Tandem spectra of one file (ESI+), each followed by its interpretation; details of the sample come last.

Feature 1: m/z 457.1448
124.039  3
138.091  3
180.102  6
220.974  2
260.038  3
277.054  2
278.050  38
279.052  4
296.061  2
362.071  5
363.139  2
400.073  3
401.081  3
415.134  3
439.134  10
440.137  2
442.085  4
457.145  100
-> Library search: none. No confident formula. Losses from the precursor: H2O to 439.134. Small ions: 138.091 C8H12NO+, 124.039 C6H6NO2+. Elutes at 235 s.

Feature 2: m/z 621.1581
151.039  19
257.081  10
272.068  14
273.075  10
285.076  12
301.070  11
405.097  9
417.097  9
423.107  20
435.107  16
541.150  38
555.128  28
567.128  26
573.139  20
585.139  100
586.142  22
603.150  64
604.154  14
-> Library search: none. No confident formula. Losses from the precursor: 3 H2O to 567.128. Elutes at 245 s.

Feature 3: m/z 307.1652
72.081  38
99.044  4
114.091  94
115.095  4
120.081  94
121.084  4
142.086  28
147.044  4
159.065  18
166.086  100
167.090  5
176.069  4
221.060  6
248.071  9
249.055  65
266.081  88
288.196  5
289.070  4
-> [M+H]+ of C16H22N2O4; a weak lead is Acetyl-valyl-phenylalanine, CC(=O)NC(C(=O)NC(Cc1ccccc1)C(=O)O)C(C)C or something close to it. Likely class: Carboxylic acids and derivatives. Estimated probability 0.53. Elutes at 228 s.
Ranked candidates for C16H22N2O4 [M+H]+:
  Acetyl-valyl-phenylalanine, CC(=O)NC(C(=O)NC(Cc1ccccc1)C(=O)O)C(C)C, p=0.53
  not listed, p=0.47
Peaks:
  166.086 C9H12NO2+ (loss of C7H11NO2)
  159.065 C7H11O4+ (loss of C9H12N2)
  142.086 C7H12NO2+ (loss of C9H11NO2)
  120.081 C8H10N+ (loss of C8H13NO4)
  114.091 C6H12NO+ (loss of C10H11NO3)
  72.081 C4H10N+

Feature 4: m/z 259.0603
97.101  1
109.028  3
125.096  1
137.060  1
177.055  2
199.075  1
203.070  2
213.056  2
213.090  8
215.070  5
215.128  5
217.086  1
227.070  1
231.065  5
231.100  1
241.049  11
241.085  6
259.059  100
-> Best ion formula, uncertain: C14H11O5+. Elutes at 227 s.

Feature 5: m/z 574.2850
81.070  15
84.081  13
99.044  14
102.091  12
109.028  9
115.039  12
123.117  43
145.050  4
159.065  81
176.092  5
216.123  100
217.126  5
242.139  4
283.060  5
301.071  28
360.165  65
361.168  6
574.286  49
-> Best ion formula, uncertain: C27H44NO12+. Estimated probability 0.78. Elutes at 241 s.
Peaks:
  574.286 C27H44NO12+ precursor
  360.165 C16H26NO8+
  301.071 C16H13O6+
  283.060 C16H11O5+
  242.139 C12H20NO4+
  216.123 C10H18NO4+
  176.092 C7H14NO4+
  159.065 C7H11O4+
  145.050 C6H9O4+
  123.117 C9H15+
  115.039 C5H7O3+
  109.028 C6H5O2+
  102.091 C5H12NO+
  99.044 C5H7O2+
  84.081 C5H10N+
  81.070 C6H9+

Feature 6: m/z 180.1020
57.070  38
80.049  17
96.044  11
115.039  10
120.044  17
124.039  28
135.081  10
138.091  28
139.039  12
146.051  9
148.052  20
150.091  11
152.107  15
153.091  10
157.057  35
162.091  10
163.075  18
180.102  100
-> Best ion formula, uncertain: C10H14NO2+. Estimated probability 0.87. Elutes at 234 s.
Peaks:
  180.102 C10H14NO2+ precursor
  163.075 C10H11O2+ (loss of NH3)
  162.091 C10H12NO+ (loss of H2O)
  153.091 C9H13O2+ (loss of HCN)
  152.107 C9H14NO+ (loss of CO)
  150.091 C9H12NO+ (loss of CH2O)
  148.052 C9H8O2+•
  138.091 C8H12NO+ (loss of C2H2O)
  135.081 C9H11O+ (loss of CH3NO)
  124.039 C6H6NO2+ (loss of C4H8)
  120.044 C7H6NO+ (loss of C3H8O)
  96.044 C5H6NO+ (loss of C5H8O)
  80.049 C5H6N+ (loss of C5H8O2)
  57.070 C4H9+ (loss of C6H5NO2)

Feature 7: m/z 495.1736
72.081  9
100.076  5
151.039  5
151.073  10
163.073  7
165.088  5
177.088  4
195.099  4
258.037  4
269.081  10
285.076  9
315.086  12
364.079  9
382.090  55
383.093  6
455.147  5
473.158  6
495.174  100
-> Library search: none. Ranked ion formulas (unconfirmed): C24H28N2NaO8+ 0.21. Small ions: 100.076 C5H10NO+, 72.081 C4H10N+. Elutes at 237 s.

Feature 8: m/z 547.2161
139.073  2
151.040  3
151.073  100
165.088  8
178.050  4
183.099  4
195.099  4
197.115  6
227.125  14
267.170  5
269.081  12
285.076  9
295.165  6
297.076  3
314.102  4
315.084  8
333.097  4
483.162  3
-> Best ion formula, uncertain: C28H35O11+. This scan alone may not settle the call. Much of the strong signal is not assigned to this ion. Elutes at 247 s.

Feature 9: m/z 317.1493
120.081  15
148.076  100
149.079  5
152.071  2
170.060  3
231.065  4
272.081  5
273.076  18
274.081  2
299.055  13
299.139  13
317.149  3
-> Best ion formula, uncertain: C17H21N2O4+. Estimated probability 0.81. Elutes at 231 s.
Peaks:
  317.149 C17H21N2O4+ precursor
  299.139 C17H19N2O3+ (loss of H2O)
  148.076 C9H10NO+ (loss of C8H11NO3)
  120.081 C8H10N+ (loss of C9H11NO4)

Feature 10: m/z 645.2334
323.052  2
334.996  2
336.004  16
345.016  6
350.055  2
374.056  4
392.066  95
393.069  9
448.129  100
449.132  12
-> Best ion formula, uncertain: C33H39O13+. What was isolated is the M+2 isotope of that ion. Elutes at 236 s.

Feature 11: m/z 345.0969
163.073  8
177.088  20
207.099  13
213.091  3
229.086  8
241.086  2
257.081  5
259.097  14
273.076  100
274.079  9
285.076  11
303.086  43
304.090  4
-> Likely formula C18H16O7 ([M+H]+, ion C18H17O7+). Estimated probability 0.88. Elutes at 241 s.
Peaks:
  303.086 C16H15O6+ (loss of C2H2O)
  285.076 C16H13O5+ (loss of C2H4O2)
  273.076 C15H13O5+ (loss of C3H4O2)
  259.097 C15H15O4+ (loss of C3H2O3)
  257.081 C15H13O4+ (loss of C3H4O3)
  229.086 C14H13O3+ (loss of C4H4O4)

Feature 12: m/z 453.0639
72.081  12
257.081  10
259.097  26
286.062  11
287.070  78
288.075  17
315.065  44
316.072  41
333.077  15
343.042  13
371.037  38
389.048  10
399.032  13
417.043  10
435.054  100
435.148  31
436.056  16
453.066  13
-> Likely formula C23H16O8S ([M+H]+, ion C23H17O8S+). Estimated probability 0.75. Elutes at 234 s.
Peaks:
  453.066 C23H17O8S+ precursor
  435.054 C23H15O7S+ (loss of H2O)
  417.043 C23H13O6S+ (loss of 2 H2O)
  389.048 C22H13O5S+ (loss of CH2O2 + H2O)
  343.042 C21H11O3S+ (loss of C2H6O5)
  333.077 C20H13O5+ (loss of C3H4O3S)
  316.072 C20H12O4+•
  315.065 C20H11O4+ (loss of C3H6O4S)
  287.070 C19H11O3+ (loss of C4H6O5S)
  286.062 C19H10O3+•
  257.081 C15H13O4+ (loss of C8H4O4S)

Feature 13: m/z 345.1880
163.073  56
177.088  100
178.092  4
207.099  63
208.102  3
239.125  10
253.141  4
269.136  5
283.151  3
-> Best ion formula, uncertain: C15H30NaO7+. Another ion of the same compound would help confirm this. Estimated probability 0.73. Elutes at 229 s.
Peaks:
  269.136 C12H22NaO5+ (loss of C3H8O2)
  239.125 C11H20NaO4+ (loss of C4H10O3)

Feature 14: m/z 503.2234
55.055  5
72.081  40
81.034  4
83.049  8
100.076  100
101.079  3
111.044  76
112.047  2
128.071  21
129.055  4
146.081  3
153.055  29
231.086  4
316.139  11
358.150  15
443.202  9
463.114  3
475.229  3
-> Best ion formula, uncertain: C22H35N2O11+. Another ion of the same compound would help confirm this. Estimated probability 0.77. Elutes at 238 s.
Peaks:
  443.202 C20H31N2O9+ (loss of C2H4O2)
  358.150 C16H24NO8+ (loss of C6H11NO3)
  316.139 C14H22NO7+ (loss of C8H13NO4)
  153.055 C8H9O3+
  128.071 C6H10NO2+
  111.044 C6H7O2+
  100.076 C5H10NO+
  83.049 C5H7O+
  72.081 C4H10N+
  55.055 C4H7+

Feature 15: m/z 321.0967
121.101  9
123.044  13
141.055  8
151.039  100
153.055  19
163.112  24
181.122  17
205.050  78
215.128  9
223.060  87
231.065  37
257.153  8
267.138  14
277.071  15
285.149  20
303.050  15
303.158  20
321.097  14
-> Likely formula C16H16O7 ([M+H]+, ion C16H17O7+). Estimated probability 0.90. Elutes at 233 s.
Peaks:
  321.097 C16H17O7+ precursor
  277.071 C14H13O6+ (loss of C2H4O)
  231.065 C13H11O4+ (loss of C3H6O3)
  223.060 C11H11O5+ (loss of C5H6O2)
  205.050 C11H9O4+ (loss of C5H8O3)
  153.055 C8H9O3+ (loss of C8H8O4)
  151.039 C8H7O3+ (loss of C8H10O4)
  141.055 C7H9O3+ (loss of C9H8O4)
  123.044 C7H7O2+ (loss of C9H10O5)
  121.101 C9H13+ (loss of C7H4O7)

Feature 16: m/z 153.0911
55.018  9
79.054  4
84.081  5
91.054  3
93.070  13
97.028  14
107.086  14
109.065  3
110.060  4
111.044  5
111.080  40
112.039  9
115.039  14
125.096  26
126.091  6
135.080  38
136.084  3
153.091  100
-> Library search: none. No confident formula. Losses from the precursor: H2O to 135.080, CO to 125.096, C2H2O to 111.080, CH2O2 to 107.086. Small ions: 135.080 C9H11O+, 125.096 C8H13O+, 111.080 C7H11O+, 111.044 C6H7O2+, 110.060 C6H8NO+, 109.065 C7H9O+, 107.086 C8H11+, 97.028 C5H5O2+, 93.070 C7H9+, 91.054 C7H7+, 84.081 C5H10N+, 79.054 C6H7+, 55.018 C3H3O+. Elutes at 235 s.

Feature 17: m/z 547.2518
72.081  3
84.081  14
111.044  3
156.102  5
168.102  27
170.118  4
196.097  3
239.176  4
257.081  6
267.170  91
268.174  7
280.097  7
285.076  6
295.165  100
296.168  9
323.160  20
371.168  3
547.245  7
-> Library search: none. No confident formula. Small ions: 168.102 C9H14NO2+, 84.081 C5H10N+. Elutes at 239 s.

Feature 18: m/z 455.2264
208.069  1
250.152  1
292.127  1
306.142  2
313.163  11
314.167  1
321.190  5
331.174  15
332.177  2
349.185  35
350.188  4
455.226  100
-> [M+Na]+ of C22H32N4O5; a weak lead is CC(C)CC1NC(=O)C(C)N(C)C(=O)CNC(=O)C(C(O)c2ccccc2)N(C)C1=O or something close to it. Estimated probability 0.52. Elutes at 248 s.
Ranked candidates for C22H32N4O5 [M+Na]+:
  CC(C)CC1NC(=O)C(C)N(C)C(=O)CNC(=O)C(C(O)c2ccccc2)N(C)C1=O, p=0.52
  not listed, p=0.48
Peaks:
  455.226 C22H32N4NaO5+ precursor
  349.185 C15H26N4NaO4+ (loss of C7H6O)
  331.174 C15H24N4NaO3+ (loss of C7H8O2)
  321.190 C14H26N4NaO3+ (loss of C8H6O2)
  313.163 C15H22N4NaO2+ (loss of C7H10O3)
  306.142 C13H21N3NaO4+ (loss of C9H11NO)

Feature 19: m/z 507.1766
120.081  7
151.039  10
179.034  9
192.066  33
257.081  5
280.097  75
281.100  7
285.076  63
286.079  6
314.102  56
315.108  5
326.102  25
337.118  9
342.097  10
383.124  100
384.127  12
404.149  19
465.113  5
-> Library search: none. Ranked ion formulas (unconfirmed): C27H27N2O8+ 0.47. Small ions: 120.081 C8H10N+. Elutes at 243 s.

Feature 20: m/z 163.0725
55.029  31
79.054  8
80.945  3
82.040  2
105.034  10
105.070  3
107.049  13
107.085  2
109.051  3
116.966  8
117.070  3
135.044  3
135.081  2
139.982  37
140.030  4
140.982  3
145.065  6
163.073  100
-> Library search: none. No confident formula. Small ions: 109.051 C4H5N4+, 107.085 C8H11+, 107.049 C7H7O+, 82.040 C3H4N3+, 79.054 C6H7+, 55.029 C2H3N2+. Elutes at 226 s.

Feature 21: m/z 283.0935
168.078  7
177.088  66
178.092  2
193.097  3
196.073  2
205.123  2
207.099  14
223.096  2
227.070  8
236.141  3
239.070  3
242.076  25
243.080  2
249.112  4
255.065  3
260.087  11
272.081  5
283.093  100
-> Best ion formula, uncertain: C15H16NaO4+. This scan alone may not settle the call. Elutes at 240 s.

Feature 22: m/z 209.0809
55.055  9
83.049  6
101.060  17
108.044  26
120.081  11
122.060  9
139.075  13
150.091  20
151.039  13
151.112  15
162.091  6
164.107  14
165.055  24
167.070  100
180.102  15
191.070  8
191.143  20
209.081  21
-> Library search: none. Ranked ion formulas (unconfirmed): C11H13O4+ 0.87. If C11H13O4+: assigned ions: 191.070 C11H11O3+, 167.070 C9H11O3+, 165.055 C9H9O3+, 151.039 C8H7O3+, 139.075 C8H11O2+, 101.060 C5H9O2+, 83.049 C5H7O+, 55.055 C4H7+. Losses from the precursor: C2H2O to 167.070. Elutes at 231 s.

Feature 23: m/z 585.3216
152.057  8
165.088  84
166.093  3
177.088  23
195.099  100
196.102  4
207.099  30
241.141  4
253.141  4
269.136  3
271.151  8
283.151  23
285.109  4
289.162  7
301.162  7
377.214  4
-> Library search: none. No confident formula. Elutes at 236 s.

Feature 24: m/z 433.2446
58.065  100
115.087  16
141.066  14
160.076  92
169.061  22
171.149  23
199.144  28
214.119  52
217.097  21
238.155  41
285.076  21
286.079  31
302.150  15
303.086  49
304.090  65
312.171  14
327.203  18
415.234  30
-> [M+H]+ of C22H32N4O5; a weak lead is CC(C)CC1NC(=O)C(C)N(C)C(=O)CNC(=O)C(C(O)c2ccccc2)N(C)C1=O or something close to it. Likely class: Carboxylic acids and derivatives. Estimated probability 0.62. Elutes at 249 s.
Ranked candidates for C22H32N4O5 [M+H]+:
  CC(C)CC1NC(=O)C(C)N(C)C(=O)CNC(=O)C(C(O)c2ccccc2)N(C)C1=O, p=0.62
  not listed, p=0.38
Peaks:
  415.234 C22H31N4O4+ (loss of H2O)
  327.203 C15H27N4O4+ (loss of C7H6O)
  312.171 C18H22N3O2+ (loss of C4H11NO3)
  302.150 C16H20N3O3+ (loss of C6H13NO2)
  238.155 C12H20N3O2+ (loss of C10H13NO3)
  217.097 C12H13N2O2+
  214.119 C9H16N3O3+
  199.144 C10H19N2O2+
  171.149 C9H19N2O+
  169.061 C7H9N2O3+
  160.076 C10H10NO+
  141.066 C6H9N2O2+
  115.087 C5H11N2O+
  58.065 C3H8N+

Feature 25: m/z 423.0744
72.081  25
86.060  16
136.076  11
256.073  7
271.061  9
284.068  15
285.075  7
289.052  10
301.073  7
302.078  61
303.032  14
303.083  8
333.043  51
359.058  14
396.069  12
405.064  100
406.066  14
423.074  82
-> Best ion formula, uncertain: C19H19O9S+. Estimated probability 0.78. Elutes at 226 s.
Peaks:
  423.074 C19H19O9S+ precursor
  405.064 C19H17O8S+ (loss of H2O)
  359.058 C18H15O6S+ (loss of CH2O2 + H2O)
  333.043 C16H13O6S+ (loss of C3H6O3)
  303.032 C15H11O5S+ (loss of C4H8O4)
  302.078 C16H14O6+•
  289.052 C15H13O4S+ (loss of C4H6O5)
  284.068 C16H12O5+•

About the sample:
Source: Alternaria
Mass spectrometer: Q Exactive
This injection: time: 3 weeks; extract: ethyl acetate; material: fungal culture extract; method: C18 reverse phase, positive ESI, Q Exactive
Dataset: Chemical and Genetic Fungal Diversity
